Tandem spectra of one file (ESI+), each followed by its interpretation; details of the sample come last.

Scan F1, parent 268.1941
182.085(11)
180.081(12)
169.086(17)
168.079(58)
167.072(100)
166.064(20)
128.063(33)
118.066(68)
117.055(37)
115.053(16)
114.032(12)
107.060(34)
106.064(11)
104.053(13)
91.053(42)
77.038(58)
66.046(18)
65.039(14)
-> Fragments with one fitting formula: 65.039 C5H5+. tR 112 s.

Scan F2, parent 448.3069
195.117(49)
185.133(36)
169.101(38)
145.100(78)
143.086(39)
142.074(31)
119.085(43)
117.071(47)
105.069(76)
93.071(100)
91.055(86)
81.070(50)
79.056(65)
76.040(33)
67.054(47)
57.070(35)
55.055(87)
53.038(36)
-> Ion C26H42NO5+, likely [M+H]+ of C26H41NO5; structure open. (p = 0.79). tR 109 s.
Peak formulas, by exact mass: 195.117: C15H15+ | 185.133: C14H17+ | 169.101: C13H13+ | 145.100: C11H13+ | 143.086: C11H11+ | 119.085: C9H11+ | 105.069: C8H9+ | 93.071: C7H9+ | 91.055: C7H7+ | 81.070: C6H9+ | 76.040: C2H6NO2+ | 67.054: C5H7+ | 57.070: C4H9+ | 55.055: C4H7+ | 53.038: C4H5+

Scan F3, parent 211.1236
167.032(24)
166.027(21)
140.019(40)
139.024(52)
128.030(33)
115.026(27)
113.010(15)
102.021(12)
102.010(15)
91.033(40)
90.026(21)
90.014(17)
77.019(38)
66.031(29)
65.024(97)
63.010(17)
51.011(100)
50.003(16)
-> Composition C14H15N2+; not identified further. This scan alone may not settle the call. Much of the strong signal is not assigned to this ion. tR 111 s.

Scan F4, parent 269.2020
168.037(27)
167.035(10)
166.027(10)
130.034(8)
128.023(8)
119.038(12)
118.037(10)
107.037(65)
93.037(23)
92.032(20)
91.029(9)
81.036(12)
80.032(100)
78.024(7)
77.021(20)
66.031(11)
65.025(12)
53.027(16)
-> Composition C18H25N2+; not identified further. This scan alone may not settle the call. Much of the strong signal is not assigned to this ion. tR 109 s.

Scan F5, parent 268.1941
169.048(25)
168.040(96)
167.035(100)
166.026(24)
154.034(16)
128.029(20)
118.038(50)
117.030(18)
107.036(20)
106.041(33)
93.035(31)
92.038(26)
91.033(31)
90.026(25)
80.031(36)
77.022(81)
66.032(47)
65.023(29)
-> No annotation. tR 111 s.

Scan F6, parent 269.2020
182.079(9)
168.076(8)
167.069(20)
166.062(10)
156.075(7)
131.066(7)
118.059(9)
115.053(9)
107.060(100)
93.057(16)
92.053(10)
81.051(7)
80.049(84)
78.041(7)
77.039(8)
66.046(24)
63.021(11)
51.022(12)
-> Likely 6PPD, CC(C)CC(C)Nc1ccc(Nc2ccccc2)cc1 (C18H24N2, [M+H]+). (p = 0.87). tR 109 s.
Peak formulas, by exact mass: 115.053: C9H7+ | 107.060: C6H7N2+ | 80.049: C5H6N+ | 77.039: C6H5+ phenyl | 63.021: C5H3+ | 51.022: C4H3+
Candidates for C18H24N2 [M+H]+, with the chance of each: 87% 6PPD, CC(C)CC(C)Nc1ccc(Nc2ccccc2)cc1 | 4% 4-N-hexan-2-yl-1-N-phenylbenzene-1,4-diamine, CCCCC(C)Nc1ccc(Nc2ccccc2)cc1 | 9% something else

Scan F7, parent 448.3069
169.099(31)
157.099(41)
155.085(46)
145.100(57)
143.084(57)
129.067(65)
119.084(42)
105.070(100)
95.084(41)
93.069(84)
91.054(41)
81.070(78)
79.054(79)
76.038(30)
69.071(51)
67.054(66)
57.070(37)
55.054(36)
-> Ion C26H42NO5+, likely [M+H]+ of C26H41NO5; structure open. Likely class: Steroids and steroid derivatives. (p = 0.80). tR 108 s.
Peak formulas, by exact mass: 169.099: C13H13+ | 157.099: C12H13+ | 155.085: C12H11+ | 145.100: C11H13+ | 143.084: C11H11+ | 119.084: C9H11+ | 105.070: C8H9+ | 95.084: C7H11+ | 93.069: C7H9+ | 91.054: C7H7+ | 81.070: C6H9+ | 79.054: C6H7+ | 76.038: C2H6NO2+ | 69.071: C5H9+ | 67.054: C5H7+ | 57.070: C4H9+ | 55.054: C4H7+

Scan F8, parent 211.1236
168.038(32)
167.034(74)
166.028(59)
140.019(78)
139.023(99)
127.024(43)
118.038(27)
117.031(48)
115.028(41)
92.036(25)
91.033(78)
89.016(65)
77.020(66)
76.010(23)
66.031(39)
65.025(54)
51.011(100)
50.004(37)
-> Composition C14H15N2+; not identified further. This scan alone may not settle the call. Much of the strong signal is not assigned to this ion. tR 110 s.

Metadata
Sample origin: Antarctic bacteria
Instrument: Agilent QTOF
Study: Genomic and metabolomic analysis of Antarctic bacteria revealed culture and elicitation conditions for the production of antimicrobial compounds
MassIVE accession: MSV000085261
